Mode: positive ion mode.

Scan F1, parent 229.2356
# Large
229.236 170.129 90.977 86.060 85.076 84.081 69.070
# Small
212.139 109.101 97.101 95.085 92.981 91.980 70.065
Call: Not annotated. Eluted at 5.0 min.

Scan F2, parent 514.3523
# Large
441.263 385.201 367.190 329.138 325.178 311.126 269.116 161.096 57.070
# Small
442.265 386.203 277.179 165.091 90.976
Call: Fragments with one fitting formula: 57.070 C4H9+. Eluted at 5.2 min.

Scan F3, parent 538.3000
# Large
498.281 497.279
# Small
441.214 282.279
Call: Formula candidates: C28H44NO9+ 0.13; C26H45NNaO9+ 0.11. Eluted at 5.2 min.

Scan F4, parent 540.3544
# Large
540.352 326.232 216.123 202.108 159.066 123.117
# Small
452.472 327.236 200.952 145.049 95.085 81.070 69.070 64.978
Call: Fragments with one fitting formula: 69.070 C5H9+. Formula candidates: C29H50NO8+ 0.34. Eluted at 3.5 min.

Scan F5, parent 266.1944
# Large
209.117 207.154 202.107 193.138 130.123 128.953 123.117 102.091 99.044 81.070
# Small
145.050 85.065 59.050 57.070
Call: Fragments with one fitting formula: 59.050 C3H7O+, 57.070 C4H9+. Eluted at 3.5 min.

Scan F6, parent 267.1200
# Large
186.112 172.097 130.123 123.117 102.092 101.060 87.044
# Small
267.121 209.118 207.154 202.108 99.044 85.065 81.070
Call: Ion formula probably C14H19O5+. This spectrum alone may not be enough to confirm it. Eluted at 3.5 min.

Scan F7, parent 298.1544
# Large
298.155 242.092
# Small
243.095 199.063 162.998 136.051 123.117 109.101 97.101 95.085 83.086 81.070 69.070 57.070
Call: Mass differences fit C4H8 to 242.092. Fragments with one fitting formula: 97.101 C7H13+, 83.086 C6H11+, 69.070 C5H9+, 57.070 C4H9+. Formula candidates: C17H20N3O2+ 0.27. Eluted at 4.6 min.

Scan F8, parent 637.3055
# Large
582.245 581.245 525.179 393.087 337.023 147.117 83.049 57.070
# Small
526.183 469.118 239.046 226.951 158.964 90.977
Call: Ion formula probably C33H51O8P2+. Estimated probability 0.66. Eluted at 5.1 min.
Peak assignments: 57.070 C4H9+ | 83.049 C5H7O+ | 147.117 C11H15+ | 226.951 C4H5O7P2+ | 393.087 C15H23O8P2+ | 469.118 C21H27O8P2+ (C12H24 lost) | 525.179 C25H35O8P2+ (C8H16 lost) | 581.245 C29H43O8P2+ (C4H8 lost)

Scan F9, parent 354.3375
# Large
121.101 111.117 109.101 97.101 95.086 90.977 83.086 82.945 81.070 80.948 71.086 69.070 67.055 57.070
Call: The ion is C22H44NO2+. Estimated probability 1.00. Eluted at 5.0 min.
Peak assignments: 57.070 C4H9+ | 67.055 C5H7+ | 69.070 C5H9+ | 71.086 C5H11+ | 81.070 C6H9+ | 83.086 C6H11+ | 95.086 C7H11+ | 97.101 C7H13+ | 109.101 C8H13+ | 111.117 C8H15+ | 121.101 C9H13+

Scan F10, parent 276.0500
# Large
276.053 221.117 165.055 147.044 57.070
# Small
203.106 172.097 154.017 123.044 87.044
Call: Fragments with one fitting formula: 87.044 C4H7O2+, 57.070 C4H9+. Eluted at 3.9 min.

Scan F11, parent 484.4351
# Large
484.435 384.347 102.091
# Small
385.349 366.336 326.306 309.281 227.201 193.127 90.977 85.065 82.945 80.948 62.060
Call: Formula candidates: C29H58NO4+ 0.50. Top candidate: [M+H]+ of C29H57NO4. Assuming C29H58NO4+: peaks explained: 384.347 C23H46NO3+, 366.336 C23H44NO2+, 326.306 C20H40NO2+, 309.281 C20H37O2+, 227.201 C14H27O2+, 102.091 C5H12NO+, 85.065 C5H9O+, 62.060 C2H8NO+. Eluted at 3.8 min.

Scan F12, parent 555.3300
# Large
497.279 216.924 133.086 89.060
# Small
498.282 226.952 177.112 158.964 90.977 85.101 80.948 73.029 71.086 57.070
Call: Fragments with one fitting formula: 89.060 C4H9O2+, 85.101 C6H13+, 73.029 C3H5O2+, 71.086 C5H11+, 57.070 C4H9+. Eluted at 5.2 min.

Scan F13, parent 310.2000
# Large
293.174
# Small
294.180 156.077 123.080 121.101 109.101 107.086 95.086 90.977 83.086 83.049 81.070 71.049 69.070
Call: Ion formula probably C17H28NO4+. Estimated probability 0.58. Eluted at 4.2 min.
Peak assignments: 69.070 C5H9+ | 71.049 C4H7O+ | 81.070 C6H9+ | 83.049 C5H7O+ | 83.086 C6H11+ | 95.086 C7H11+ | 107.086 C8H11+ | 109.101 C8H13+ | 121.101 C9H13+ (C8H15NO4 lost) | 123.080 C8H11O+ (C9H17NO3 lost) | 293.174 C17H25O4+ (NH3 lost)

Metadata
Acquired on: Q Exactive
Study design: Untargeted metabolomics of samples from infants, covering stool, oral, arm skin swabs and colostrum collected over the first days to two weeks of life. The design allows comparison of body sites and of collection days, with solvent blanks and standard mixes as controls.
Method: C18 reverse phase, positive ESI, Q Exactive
Run type: blank
Repository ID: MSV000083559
